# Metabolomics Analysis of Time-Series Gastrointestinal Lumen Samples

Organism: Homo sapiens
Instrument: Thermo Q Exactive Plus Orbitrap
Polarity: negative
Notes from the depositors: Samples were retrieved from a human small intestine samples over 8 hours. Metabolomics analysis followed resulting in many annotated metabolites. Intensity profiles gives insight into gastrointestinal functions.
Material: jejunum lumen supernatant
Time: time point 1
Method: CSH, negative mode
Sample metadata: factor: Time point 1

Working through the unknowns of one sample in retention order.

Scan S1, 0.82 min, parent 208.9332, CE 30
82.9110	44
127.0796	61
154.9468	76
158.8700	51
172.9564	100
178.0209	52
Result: Likely inorganic or metal-containing ion. Confidence 0.65.

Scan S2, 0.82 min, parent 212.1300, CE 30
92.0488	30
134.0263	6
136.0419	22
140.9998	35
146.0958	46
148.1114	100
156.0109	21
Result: Losses from the precursor: CH2O2 + H2O to 148.1114. Formula: undetermined. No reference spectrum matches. The spectrum may be mixed.

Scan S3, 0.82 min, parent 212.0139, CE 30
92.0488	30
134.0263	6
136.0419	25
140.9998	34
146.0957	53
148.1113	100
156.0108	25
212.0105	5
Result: Formula: undetermined. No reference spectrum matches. The spectrum may be mixed.

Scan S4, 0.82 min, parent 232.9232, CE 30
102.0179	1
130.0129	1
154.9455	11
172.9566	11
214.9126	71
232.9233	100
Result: Likely inorganic or metal-containing ion. A better scan would help confirm this. Confidence 0.78.

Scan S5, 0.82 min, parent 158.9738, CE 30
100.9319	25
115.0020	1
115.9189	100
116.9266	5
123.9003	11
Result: Likely inorganic or metal-containing ion. Confidence 0.80.

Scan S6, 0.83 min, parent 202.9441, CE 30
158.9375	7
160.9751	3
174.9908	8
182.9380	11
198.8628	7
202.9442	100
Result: Likely inorganic or metal-containing ion. Confidence 0.80.

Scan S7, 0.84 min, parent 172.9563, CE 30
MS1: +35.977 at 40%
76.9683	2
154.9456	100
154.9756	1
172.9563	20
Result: Best ion formula, uncertain: C7H3Cl2O-. May be an in-source fragment. Confidence 0.82.

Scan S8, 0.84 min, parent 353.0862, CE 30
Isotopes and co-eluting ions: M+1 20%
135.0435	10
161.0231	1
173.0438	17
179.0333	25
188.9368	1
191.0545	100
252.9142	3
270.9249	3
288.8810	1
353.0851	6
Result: Likely Chlorogenic Acid, O=C(C=Cc1ccc(O)c(O)c1)OC1CC(O)(C(=O)O)CC(O)C1O (C16H18O9, [M-H]-). Class: Cinnamic acids and derivatives. Confidence 0.73.
Candidates for C16H18O9 [M-H]-, with the chance of each: Chlorogenic Acid, O=C(C=Cc1ccc(O)c(O)c1)OC1CC(O)(C(=O)O)CC(O)C1O (0.73) | 1-Caffeoylquinic acid, O=C(C=Cc1ccc(O)c(O)c1)OC1(C(=O)O)CC(O)C(O)C(O)C1 (0.05) | Cryptochlorogenic acid, O=C(C=Cc1ccc(O)c(O)c1)OC1C(O)CC(O)(C(=O)O)CC1O (0.05) | none of these (0.17)
Assigned peaks: 353.0851 precursor | 191.0545 C7H11O6- quinate | 179.0333 C9H7O4- caffeate | 173.0438 C7H9O5- from *C1CC(O)(C(=O)O)CC(O)C1O | 135.0435 C8H7O2- from *C=Cc1ccc(O)c(O)c1

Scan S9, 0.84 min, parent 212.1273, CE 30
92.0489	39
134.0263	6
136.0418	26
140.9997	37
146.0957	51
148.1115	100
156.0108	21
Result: Formula: undetermined. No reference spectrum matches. The spectrum may be mixed.

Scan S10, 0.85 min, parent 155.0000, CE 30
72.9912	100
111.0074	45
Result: Best ion formula, uncertain: C6H3O5-. The spectrum may be mixed.

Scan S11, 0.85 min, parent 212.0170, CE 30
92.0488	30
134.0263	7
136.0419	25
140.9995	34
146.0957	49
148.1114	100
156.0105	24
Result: Formula: undetermined. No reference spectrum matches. The spectrum may be mixed.

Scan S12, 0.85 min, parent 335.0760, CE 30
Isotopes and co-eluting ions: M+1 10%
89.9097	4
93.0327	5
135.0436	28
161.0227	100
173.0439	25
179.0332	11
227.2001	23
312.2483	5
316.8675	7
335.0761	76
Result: Best ion formula, uncertain: C16H15O8-. Confidence 0.87.
Assigned peaks: 335.0761 precursor | 179.0332 C9H7O4- | 173.0439 C7H9O5- | 161.0227 C9H5O3- | 135.0436 C8H7O2-

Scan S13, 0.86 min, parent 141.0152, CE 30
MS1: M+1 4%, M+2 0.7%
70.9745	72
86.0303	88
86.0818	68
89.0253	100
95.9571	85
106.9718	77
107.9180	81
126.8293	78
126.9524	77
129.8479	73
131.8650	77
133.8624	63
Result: Likely inorganic or metal-containing ion. Confidence 0.65.

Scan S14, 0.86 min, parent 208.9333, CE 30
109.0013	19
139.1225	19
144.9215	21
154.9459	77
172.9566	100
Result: Best ion formula, uncertain: C7H4Cl3O-. A better scan would help confirm this.

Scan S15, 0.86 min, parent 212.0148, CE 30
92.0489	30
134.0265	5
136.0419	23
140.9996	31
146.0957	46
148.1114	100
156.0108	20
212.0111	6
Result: Formula: undetermined. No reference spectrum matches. The spectrum may be mixed.

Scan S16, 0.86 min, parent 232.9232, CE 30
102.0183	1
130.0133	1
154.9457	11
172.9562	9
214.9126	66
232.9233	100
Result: Likely inorganic or metal-containing ion. A better scan would help confirm this. Confidence 0.76.

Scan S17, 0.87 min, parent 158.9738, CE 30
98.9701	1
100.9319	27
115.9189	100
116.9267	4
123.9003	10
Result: Likely inorganic or metal-containing ion. Confidence 0.80.

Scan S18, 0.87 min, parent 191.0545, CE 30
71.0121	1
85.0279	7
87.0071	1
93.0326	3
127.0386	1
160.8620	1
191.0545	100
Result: Formula: undetermined. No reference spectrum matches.

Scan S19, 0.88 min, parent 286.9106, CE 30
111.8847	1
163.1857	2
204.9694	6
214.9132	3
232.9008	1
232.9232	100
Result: Likely metal adduct ion. Confidence 0.62.
